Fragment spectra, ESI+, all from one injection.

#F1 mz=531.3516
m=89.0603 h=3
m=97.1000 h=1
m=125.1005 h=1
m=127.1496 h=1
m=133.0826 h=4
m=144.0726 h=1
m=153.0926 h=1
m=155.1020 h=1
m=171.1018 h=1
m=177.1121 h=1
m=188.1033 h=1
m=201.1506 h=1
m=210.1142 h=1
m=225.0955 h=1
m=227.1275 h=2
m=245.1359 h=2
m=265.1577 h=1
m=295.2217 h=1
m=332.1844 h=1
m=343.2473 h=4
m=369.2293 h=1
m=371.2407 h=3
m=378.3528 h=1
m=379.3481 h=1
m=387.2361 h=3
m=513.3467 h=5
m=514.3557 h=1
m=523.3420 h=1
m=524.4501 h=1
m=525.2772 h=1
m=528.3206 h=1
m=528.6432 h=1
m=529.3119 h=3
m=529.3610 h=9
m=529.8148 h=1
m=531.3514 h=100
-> Best ion formula, uncertain: C26H52NaO9+. This ion alone may not settle the call. Eluted at 6.1 min.

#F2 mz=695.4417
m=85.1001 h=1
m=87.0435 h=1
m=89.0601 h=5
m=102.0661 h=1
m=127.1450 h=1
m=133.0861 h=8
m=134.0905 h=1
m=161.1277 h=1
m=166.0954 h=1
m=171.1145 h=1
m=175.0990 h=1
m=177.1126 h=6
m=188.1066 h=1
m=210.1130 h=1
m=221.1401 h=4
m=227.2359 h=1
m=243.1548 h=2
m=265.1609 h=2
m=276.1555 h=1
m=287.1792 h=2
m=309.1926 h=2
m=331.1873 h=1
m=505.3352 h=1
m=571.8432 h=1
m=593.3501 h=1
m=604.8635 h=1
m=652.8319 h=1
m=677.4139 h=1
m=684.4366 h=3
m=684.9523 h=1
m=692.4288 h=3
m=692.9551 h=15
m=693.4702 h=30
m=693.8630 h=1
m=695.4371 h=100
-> Low-mass fragments fit 133.0861 C6H13O3+, 89.0601 C4H9O2+. Eluted at 6.2 min.

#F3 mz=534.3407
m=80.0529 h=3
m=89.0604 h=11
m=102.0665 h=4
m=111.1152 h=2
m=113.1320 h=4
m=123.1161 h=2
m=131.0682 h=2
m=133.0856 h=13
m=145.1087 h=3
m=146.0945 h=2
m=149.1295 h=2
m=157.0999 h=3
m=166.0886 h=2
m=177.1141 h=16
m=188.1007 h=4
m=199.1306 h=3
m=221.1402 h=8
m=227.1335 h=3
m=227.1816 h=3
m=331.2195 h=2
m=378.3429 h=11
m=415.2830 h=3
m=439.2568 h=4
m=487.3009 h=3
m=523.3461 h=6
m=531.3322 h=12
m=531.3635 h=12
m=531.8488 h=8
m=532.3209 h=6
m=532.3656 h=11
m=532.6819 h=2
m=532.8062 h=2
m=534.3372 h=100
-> Low-mass fragments fit 133.0856 C6H13O3+, 123.1161 C9H15+, 113.1320 C8H17+. Eluted at 6.0 min.

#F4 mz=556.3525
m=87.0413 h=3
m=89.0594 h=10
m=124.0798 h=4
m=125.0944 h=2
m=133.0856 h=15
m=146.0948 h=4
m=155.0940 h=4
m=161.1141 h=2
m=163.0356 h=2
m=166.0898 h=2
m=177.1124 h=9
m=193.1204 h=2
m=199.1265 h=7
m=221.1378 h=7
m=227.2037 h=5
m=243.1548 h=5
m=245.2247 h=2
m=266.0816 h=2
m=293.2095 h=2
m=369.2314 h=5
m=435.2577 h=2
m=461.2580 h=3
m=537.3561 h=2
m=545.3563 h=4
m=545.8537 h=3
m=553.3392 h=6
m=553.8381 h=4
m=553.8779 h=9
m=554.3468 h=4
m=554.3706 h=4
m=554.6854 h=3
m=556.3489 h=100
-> Low-mass fragments fit 133.0856 C6H13O3+, 89.0594 C4H9O2+. Eluted at 6.0 min.

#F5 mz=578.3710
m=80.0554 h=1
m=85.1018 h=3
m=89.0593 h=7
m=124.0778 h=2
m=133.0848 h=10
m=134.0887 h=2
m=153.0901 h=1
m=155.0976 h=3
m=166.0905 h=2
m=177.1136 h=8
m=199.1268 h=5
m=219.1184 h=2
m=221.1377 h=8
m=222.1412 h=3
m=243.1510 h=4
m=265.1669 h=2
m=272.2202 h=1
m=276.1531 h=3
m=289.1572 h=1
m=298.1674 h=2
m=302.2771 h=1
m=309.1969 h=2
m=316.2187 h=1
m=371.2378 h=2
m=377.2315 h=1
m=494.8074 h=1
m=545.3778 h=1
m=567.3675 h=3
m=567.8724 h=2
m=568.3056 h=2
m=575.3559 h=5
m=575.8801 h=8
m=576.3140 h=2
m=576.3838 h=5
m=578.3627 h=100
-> Low-mass fragments fit 89.0593 C4H9O2+, 85.1018 C6H13+. Eluted at 6.0 min.

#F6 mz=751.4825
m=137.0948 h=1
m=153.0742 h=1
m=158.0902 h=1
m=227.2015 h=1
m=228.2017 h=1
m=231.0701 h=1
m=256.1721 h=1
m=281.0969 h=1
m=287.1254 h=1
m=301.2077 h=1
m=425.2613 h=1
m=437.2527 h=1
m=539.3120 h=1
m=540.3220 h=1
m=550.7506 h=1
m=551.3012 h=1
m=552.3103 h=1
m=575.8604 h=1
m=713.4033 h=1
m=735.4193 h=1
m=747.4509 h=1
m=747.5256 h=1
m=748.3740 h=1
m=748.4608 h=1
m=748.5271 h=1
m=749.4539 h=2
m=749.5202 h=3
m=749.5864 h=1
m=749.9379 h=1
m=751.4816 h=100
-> Best ion formula, uncertain: C36H72NaO14+. A better scan would help confirm this. Eluted at 6.1 min.

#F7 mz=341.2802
m=106.0875 h=3
m=109.1006 h=1
m=113.0693 h=2
m=114.0283 h=1
m=114.0542 h=31 C5H8NO2+
m=123.1384 h=1
m=126.0812 h=2
m=131.0818 h=100 C5H11N2O2+
m=132.0843 h=6
m=133.0818 h=3
m=149.0997 h=2
m=183.0918 h=1
m=184.0905 h=1
m=185.0116 h=1
m=185.0294 h=3
m=193.1920 h=2
m=198.1884 h=1
m=208.0970 h=1
m=211.0412 h=1
m=217.0505 h=2
m=245.2109 h=1
m=249.1648 h=1
m=254.2257 h=1
m=254.2521 h=2
m=255.2445 h=3
m=256.0625 h=1
m=273.1443 h=2
m=282.2773 h=2
m=283.2837 h=1
m=315.1816 h=1
m=317.1724 h=1
m=323.2516 h=3
m=326.3055 h=1
m=339.2974 h=4
m=339.3383 h=5
m=341.2789 h=38 precursor
-> Likely formula C19H36N2O3 ([M+H]+, ion C19H37N2O3+). A better scan would help confirm this. (p = 0.75). Eluted at 6.0 min.

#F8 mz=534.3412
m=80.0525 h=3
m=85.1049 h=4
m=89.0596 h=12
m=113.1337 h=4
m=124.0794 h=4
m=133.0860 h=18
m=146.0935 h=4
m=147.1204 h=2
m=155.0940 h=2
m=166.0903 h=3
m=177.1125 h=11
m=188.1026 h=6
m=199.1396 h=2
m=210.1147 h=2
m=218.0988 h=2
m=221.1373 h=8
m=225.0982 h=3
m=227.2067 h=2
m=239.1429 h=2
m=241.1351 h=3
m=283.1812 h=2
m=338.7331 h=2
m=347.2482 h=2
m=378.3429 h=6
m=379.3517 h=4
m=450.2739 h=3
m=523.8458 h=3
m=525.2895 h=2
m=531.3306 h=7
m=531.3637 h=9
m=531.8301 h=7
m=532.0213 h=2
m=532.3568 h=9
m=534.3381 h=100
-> Low-mass fragments fit 133.0860 C6H13O3+, 89.0596 C4H9O2+. Eluted at 6.0 min.

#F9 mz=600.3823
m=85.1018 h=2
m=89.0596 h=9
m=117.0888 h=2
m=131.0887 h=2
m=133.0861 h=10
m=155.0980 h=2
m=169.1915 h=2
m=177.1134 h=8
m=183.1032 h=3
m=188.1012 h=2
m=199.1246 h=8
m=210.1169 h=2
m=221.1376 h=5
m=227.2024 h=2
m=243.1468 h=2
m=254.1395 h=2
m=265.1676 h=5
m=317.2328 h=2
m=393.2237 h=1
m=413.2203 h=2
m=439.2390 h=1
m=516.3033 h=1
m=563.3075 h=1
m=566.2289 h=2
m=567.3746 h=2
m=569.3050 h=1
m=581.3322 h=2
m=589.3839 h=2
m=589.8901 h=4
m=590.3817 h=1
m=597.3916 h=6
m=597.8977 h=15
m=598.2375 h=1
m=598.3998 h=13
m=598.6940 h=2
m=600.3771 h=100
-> Low-mass fragments fit 133.0861 C6H13O3+, 89.0596 C4H9O2+, 85.1018 C6H13+. Eluted at 6.0 min.

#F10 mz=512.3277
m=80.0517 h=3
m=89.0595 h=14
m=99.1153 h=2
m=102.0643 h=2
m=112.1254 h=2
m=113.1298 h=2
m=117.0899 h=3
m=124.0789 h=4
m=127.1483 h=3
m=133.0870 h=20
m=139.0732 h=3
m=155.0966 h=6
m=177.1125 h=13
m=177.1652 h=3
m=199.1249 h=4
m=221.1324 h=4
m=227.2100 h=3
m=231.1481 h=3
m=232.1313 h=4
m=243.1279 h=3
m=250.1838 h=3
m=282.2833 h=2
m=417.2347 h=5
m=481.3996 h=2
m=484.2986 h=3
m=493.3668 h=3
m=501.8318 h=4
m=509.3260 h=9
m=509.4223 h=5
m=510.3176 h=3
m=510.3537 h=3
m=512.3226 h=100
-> Low-mass fragments fit 127.1483 C9H19+, 89.0595 C4H9O2+. Eluted at 6.0 min.

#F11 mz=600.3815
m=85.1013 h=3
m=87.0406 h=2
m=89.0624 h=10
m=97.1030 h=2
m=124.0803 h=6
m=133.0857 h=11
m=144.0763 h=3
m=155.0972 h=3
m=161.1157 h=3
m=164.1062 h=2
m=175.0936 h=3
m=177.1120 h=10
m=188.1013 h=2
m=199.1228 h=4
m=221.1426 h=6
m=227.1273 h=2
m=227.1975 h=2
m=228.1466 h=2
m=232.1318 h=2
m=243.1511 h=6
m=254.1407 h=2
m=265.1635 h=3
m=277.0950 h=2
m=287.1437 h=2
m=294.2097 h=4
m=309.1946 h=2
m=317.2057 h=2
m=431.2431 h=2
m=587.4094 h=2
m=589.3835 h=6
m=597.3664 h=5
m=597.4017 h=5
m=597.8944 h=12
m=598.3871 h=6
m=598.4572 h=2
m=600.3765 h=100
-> Low-mass fragments fit 144.0763 C5H10N3O2+, 133.0857 C6H13O3+, 85.1013 C6H13+. Eluted at 6.0 min.

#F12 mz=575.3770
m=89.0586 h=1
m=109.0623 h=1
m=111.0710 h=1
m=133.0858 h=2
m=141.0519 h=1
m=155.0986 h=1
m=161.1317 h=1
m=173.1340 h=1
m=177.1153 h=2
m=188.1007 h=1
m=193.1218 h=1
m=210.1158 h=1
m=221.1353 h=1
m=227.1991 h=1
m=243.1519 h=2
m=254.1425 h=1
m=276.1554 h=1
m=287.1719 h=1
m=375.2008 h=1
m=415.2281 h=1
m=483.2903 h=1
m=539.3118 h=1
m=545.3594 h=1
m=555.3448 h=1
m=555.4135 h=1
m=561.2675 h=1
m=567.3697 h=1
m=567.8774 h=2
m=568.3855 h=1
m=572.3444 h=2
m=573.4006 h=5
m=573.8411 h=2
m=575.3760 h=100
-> Best ion formula, uncertain: C28H56NaO10+. A better scan would help confirm this. Eluted at 6.1 min.

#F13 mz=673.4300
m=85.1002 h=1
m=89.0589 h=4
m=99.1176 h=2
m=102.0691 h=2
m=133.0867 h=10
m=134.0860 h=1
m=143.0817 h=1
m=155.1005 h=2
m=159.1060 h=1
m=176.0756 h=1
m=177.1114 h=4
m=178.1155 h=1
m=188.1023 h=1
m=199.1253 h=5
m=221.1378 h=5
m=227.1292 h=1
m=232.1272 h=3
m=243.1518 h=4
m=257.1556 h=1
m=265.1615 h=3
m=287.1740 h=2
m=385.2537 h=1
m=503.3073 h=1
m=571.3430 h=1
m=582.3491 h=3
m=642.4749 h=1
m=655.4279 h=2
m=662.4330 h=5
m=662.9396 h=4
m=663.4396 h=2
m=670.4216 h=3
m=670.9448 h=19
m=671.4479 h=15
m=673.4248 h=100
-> Low-mass fragments fit 143.0817 C6H11N2O2+, 89.0589 C4H9O2+. Eluted at 6.2 min.

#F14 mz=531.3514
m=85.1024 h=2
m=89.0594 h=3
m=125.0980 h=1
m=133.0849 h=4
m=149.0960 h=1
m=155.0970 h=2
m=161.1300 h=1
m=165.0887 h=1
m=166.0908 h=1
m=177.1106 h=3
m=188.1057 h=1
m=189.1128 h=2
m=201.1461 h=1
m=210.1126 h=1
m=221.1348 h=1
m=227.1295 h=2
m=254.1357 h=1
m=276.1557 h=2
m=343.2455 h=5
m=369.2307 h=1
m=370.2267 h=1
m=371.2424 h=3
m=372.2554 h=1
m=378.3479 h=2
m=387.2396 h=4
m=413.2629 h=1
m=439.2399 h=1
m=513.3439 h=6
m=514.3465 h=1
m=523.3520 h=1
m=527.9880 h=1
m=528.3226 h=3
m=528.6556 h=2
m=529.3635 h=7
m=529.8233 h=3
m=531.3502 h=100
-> Best ion formula, uncertain: C26H52NaO9+. This ion alone may not settle the call. Eluted at 6.1 min.

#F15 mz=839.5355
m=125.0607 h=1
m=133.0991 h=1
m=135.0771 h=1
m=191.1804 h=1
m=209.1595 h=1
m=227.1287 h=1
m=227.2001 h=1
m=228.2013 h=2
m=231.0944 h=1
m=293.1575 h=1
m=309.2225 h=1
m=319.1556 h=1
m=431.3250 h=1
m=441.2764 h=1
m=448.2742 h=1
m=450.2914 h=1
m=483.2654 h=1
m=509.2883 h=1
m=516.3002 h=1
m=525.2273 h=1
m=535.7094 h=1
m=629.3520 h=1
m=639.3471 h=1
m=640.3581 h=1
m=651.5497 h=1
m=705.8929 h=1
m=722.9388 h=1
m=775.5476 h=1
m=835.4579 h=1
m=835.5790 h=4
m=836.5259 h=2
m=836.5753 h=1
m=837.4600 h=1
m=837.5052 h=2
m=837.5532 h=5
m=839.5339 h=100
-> Best ion formula, uncertain: C40H80NaO16+. This ion alone may not settle the call. Eluted at 6.1 min.

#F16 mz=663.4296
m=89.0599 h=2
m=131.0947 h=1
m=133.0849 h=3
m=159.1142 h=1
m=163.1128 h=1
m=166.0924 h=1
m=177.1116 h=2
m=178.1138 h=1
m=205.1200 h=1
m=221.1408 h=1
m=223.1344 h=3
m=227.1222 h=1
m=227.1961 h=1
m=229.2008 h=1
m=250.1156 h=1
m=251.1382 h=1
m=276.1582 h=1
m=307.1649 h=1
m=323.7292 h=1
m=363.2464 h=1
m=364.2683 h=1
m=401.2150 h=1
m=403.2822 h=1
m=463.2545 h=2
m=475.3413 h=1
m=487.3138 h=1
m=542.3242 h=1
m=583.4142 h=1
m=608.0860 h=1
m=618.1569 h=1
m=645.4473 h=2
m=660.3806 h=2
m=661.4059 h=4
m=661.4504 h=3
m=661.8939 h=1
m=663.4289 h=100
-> Composition C32H64NaO12+; not identified further. This ion alone may not settle the call. Eluted at 6.1 min.
